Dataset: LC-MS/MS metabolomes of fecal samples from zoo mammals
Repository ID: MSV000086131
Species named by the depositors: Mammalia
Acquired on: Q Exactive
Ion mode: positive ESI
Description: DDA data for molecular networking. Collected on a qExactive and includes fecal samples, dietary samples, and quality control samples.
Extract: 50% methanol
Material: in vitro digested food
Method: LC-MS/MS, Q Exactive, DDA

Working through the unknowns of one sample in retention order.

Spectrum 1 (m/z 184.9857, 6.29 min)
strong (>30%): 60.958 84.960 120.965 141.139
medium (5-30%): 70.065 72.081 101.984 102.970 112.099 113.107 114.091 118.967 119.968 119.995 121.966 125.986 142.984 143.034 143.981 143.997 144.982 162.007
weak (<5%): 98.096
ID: Likely inorganic or metal-containing ion.

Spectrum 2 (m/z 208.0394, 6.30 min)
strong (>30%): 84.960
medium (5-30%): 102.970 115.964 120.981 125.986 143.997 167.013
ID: Likely calcium adduct ion: CaC7H10N3O2+.

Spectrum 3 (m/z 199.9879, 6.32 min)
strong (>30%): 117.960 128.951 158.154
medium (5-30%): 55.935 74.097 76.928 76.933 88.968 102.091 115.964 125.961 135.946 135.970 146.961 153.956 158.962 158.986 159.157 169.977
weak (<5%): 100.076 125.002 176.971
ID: Likely inorganic or metal-containing ion.
